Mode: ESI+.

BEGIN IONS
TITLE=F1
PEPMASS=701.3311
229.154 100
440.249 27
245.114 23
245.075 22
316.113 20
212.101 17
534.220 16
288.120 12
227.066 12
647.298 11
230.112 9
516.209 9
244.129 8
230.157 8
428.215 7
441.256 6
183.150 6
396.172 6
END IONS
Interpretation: Neutral losses: 3 H2O to 647.298. Candidate ion formulas, none certain: C40H44F3N4O4+ (score 0.49, explains 100%). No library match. Eluted at 6.3 min.

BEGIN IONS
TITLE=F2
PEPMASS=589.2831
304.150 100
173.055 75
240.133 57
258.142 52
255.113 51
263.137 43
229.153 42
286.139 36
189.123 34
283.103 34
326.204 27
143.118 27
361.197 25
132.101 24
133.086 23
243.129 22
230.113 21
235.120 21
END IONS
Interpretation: Low-mass fragments fit 133.086 C6H13O3+. Often a marker: 133.086 (polyethylene glycol unit); isomers are possible. No formula scored well. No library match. Eluted at 6.3 min.

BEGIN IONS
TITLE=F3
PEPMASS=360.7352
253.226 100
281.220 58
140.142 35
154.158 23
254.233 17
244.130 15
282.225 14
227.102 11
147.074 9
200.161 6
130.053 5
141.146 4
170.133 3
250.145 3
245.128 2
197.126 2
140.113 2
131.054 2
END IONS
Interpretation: Low-mass fragments fit 154.158 C10H20N+, 140.142 C9H18N+. No formula scored well. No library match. Eluted at 6.3 min.

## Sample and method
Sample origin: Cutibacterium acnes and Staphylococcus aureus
Instrument: maXis
Setting: anaerobic culture
Material: culture supernatant XAD16 extract
Method: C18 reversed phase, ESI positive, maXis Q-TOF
Treatment: coculture
Strain: KPA171202 and JE2
Medium: BHI liquid medium
Title: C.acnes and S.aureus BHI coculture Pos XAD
